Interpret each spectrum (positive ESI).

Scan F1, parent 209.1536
strong (>30%): 93.0705 [C7H9+ (C6H12O2 lost)] 105.0694 [C8H9+ (C5H12O2 lost)] 107.0857 [C8H11+ (C5H10O2 lost)] 121.1014 [C9H13+ (C4H8O2 lost)] 133.1017 [C10H13+ (C3H8O2 lost)] 135.1165 [C10H15+ (C3H6O2 lost)] 151.1116 [C10H15O+ (C3H6O lost)]
medium (5-30%): 83.0499 [C5H7O+ (C8H14O lost)] 91.0542 [C7H7+ (C6H14O2 lost)] 95.0857 [C7H11+ (C6H10O2 lost)] 105.0430 109.0650 [C7H9O+ (C6H12O lost)] 109.1006 [C8H13+ (C5H8O2 lost)] 111.0796 [C7H11O+ (C6H10O lost)] 119.0591 119.0854 [C9H11+ (C4H10O2 lost)] 123.0794 [C8H11O+ (C5H10O lost)] 123.1149 125.0966 [C8H13O+ (C5H8O lost)] 135.0802 [C9H11O+ (C4H10O lost)] 143.0832 149.0944 149.1315 [C11H17+ (C2H4O2 lost)] 152.1145 153.0918 158.1100 173.1324 [C13H17+ (2 H2O lost)] 191.1416
Call: C13H21O2+; most likely C13H20O2 as [M+H]+. No structure assigned. Retention 3.5 min.

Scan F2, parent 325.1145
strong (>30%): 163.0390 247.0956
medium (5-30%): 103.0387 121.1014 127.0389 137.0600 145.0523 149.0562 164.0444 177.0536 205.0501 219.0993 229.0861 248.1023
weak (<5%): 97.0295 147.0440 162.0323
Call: Low-mass fragments fit 137.0600 C8H9O2+, 127.0389 C6H7O3+, 121.1014 C9H13+, 103.0387 C4H7O3+. Candidate ion formulas, none certain: C13H17N4O6+ 0.48. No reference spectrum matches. Retention 3.5 min.

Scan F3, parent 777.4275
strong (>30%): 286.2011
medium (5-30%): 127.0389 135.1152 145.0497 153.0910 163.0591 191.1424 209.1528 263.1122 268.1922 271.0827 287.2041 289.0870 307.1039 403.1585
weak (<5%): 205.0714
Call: Low-mass fragments fit 153.0910 C9H13O2+, 145.0497 C6H9O4+, 127.0389 C6H7O3+. No formula scored well. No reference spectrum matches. Retention 3.6 min.

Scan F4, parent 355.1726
strong (>30%): 217.1578 [C15H21O+ (CH7NaO6 lost)] 355.1733 [C16H28NaO7+ precursor]
medium (5-30%): 105.0702 [C8H9+] 111.0246 111.0813 119.0866 121.1012 [C9H13+] 130.0862 131.0874 133.1009 [C10H13+] 137.0977 145.0996 147.0809 [C10H11O+] 147.1161 [C11H15+] 157.1013 [C12H13+ (C4H15NaO7 lost)] 159.1152 175.1116 [C12H15O+ (C4H13NaO6 lost)] 177.1251 [C10H18NaO+ (C6H10O6 lost)] 187.1488 [C14H19+ (C2H9NaO7 lost)] 189.1637 [C14H21+ (C2H7NaO7 lost)] 191.0894 201.0377 [C6H10NaO6+ (C10H18O lost)] 203.0522 [C6H12NaO6+ (C10H16O lost)] 215.1423 [C15H19O+ (CH9NaO6 lost)] 218.1619 231.1208 [C9H20NaO5+ (C7H8O2 lost)] 249.1282 338.1768
Call: C16H28NaO7+; most likely C16H28O7 as [M+Na]+. No structure assigned. A better scan would help confirm this. Retention 3.6 min.

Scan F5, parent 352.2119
strong (>30%): 130.0858 [C6H12NO2+] 217.1588 [C15H21O+ (C4H9NO4 lost)]
medium (5-30%): 70.0658 [C4H8N+] 107.0854 [C8H11+] 111.0801 [C7H11O+] 131.0879 133.1004 [C10H13+] 147.0806 [C10H11O+] 147.1167 [C11H15+] 149.0606 177.1279 [C12H17O+ (C7H13NO4 lost)] 215.1423 [C15H19O+ (C4H11NO4 lost)] 249.1304 352.2101 [C19H30NO5+ precursor]
weak (<5%): 111.0270 121.1002 [C9H13+] 135.1176 [C10H15+] 145.1011 [C11H13+] 157.0994 159.1177 175.1093 175.1458
Call: C19H30NO5+; most likely C19H29NO5 as [M+H]+. No structure assigned. Retention 3.6 min.

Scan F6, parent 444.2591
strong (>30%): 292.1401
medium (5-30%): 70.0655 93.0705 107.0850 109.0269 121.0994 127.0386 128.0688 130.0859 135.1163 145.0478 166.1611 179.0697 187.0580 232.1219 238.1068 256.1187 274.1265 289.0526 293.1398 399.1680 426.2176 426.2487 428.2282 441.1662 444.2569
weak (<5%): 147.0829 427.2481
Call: Ion formula C22H38NO8+; adduct and structure open. Retention 3.6 min.

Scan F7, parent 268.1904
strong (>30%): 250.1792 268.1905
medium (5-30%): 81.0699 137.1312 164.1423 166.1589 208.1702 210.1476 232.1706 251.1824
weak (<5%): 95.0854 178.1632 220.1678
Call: Mass differences fit H2O to 250.1792. Candidate ion formulas, none certain: C15H26NO3+ 0.90. Top candidate: [M+H]+ of C15H25NO3. Assuming C15H26NO3+: assigned ions: 250.1792 C15H24NO2+, 210.1476 C12H20NO2+, 208.1702 C13H22NO+, 166.1589 C11H20N+, 164.1423 C11H18N+, 95.0854 C7H11+, 81.0699 C6H9+. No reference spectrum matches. Retention 3.6 min.

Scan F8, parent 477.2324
strong (>30%): 121.1006 [C9H13+] 127.0389 [C6H7O3+] 145.0493 [C6H9O4+] 149.0957 [C10H13O+]
medium (5-30%): 85.0290 [C4H5O2+] 93.0694 [C7H9+] 99.0453 103.0393 [C4H7O3+] 107.0844 [C8H11+] 109.0279 [C6H5O2+] 109.1014 [C8H13+] 122.1038 131.0850 [C10H11+] 137.0969 [C9H13O+] 147.0812 [C10H11O+] 150.0972 162.0531 163.0604 [C6H11O5+] 165.0923 167.1069 [C10H15O2+] 169.0473 293.1374 297.1205 311.1471 456.2220 457.2278 474.2388 475.2341
Call: C22H37O11+; most likely C22H36O11 as [M+H]+. No structure assigned. Retention 3.6 min.

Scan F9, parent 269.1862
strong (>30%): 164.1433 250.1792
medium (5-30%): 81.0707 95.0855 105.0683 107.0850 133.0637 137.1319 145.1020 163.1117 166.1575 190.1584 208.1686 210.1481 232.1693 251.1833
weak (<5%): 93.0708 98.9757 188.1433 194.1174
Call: Low-mass fragments fit 164.1433 C11H18N+, 163.1117 C11H15O+, 137.1319 C10H17+, 107.0850 C8H11+, 95.0855 C7H11+. No formula scored well. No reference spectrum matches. Retention 3.6 min.

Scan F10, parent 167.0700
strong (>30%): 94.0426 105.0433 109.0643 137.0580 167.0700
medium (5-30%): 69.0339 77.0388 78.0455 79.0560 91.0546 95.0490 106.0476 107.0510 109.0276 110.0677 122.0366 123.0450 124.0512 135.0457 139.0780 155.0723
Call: Ion formula C9H11O3+; adduct and structure open. Possibly formed in the source. Retention 3.7 min.

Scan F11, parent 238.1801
strong (>30%): 100.0396 [C4H6NO2+ (C10H18 lost)] 238.1795 [C14H24NO2+ precursor]
medium (5-30%): 81.0686 128.0695 137.1306 210.1865
weak (<5%): 93.0684 95.0850 [C7H11+ (C7H13NO2 lost)] 98.9755 101.0447 109.1023 119.0870 142.0876 207.0289
Call: Best ion formula, uncertain: C14H24NO2+. Retention 3.7 min.

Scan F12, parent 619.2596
strong (>30%): 127.0386 [C6H7O3+] 145.0493 [C6H9O4+] 540.0048
medium (5-30%): 85.0285 [C4H5O2+] 93.0702 [C7H9+] 97.0284 [C5H5O2+] 99.0444 [C5H7O2+] 103.0390 [C4H7O3+] 109.0278 [C6H5O2+] 123.1169 [C9H15+] 128.0422 151.1123 [C10H15O+] 163.0592 [C6H11O5+] 169.0500 [C8H9O4+] 187.0596 [C8H11O5+] 205.0706 [C8H13O6+] 229.0700 [C10H13O6+] 253.0709 [C12H13O6+] 271.0814 [C12H15O7+] 286.2013 289.0909 [C12H17O8+] 307.1024 [C12H19O9+] 393.9694 433.1331 [C18H25O12+ (C10H18O3 lost)] 455.9876 475.9925 477.9898 558.0163
Call: C28H43O15+; most likely C28H42O15 as [M+H]+. No structure assigned. Retention 3.7 min.

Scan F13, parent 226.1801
strong (>30%): 166.1586 [C11H20N+ (C2H4O2 lost)]
medium (5-30%): 81.0692 [C6H9+ (C7H15NO2 lost)] 95.0857 [C7H11+ (C6H13NO2 lost)] 107.0849 [C8H11+ (C5H13NO2 lost)] 137.1322 [C10H17+ (C3H7NO2 lost)] 138.1291 167.0697 167.1632 180.1727 196.1697 [C12H22NO+ (CH2O lost)] 210.1837 226.1801 [C13H24NO2+ precursor]
weak (<5%): 88.0365 109.0629 109.1012 [C8H13+ (C5H11NO2 lost)] 178.1603
Call: C13H24NO2+; most likely C13H23NO2 as [M+H]+. No structure assigned. Retention 3.7 min.

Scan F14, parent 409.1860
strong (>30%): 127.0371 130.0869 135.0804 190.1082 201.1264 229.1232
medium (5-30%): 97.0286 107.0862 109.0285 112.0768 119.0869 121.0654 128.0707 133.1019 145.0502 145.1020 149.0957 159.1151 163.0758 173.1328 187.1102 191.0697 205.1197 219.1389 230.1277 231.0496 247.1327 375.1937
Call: Best ion formula, uncertain: C21H29O8+. Retention 3.7 min.

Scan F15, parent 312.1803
strong (>30%): 95.0858 [C7H11+] 137.1322 [C10H17+ (C6H9NO5 lost)] 140.0335 [C6H6NO3+ (C10H20O2 lost)] 176.0552 [C6H10NO5+ (C10H16 lost)] 312.1801 [C16H26NO5+ precursor]
medium (5-30%): 81.0702 [C6H9+] 110.0219 128.0337 [C5H6NO3+ (C11H20O2 lost)] 138.1344 158.0443 [C6H8NO4+ (C10H18O lost)] 188.0555 [C7H10NO5+ (C9H16 lost)] 238.1418 256.1189 284.1842
weak (<5%): 114.0177 [C4H4NO3+ (C12H22O2 lost)] 122.0228 [C6H4NO2+ (C10H22O3 lost)] 170.0449 [C7H8NO4+ (C9H18O lost)] 224.1634 [C13H22NO2+ (C3H4O3 lost)] 266.1737
Call: C16H26NO5+; most likely C16H25NO5 as [M+H]+. No structure assigned. Retention 3.8 min.

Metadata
Source given for the study: food metagenome
MS platform: maXis
This injection: extract: ethanol; method: dilution 1x; material: polluted grapefruit outer skin, washed, unexposed to air
Title: GFOP - Food - Plate16 fruit/veg
Accession: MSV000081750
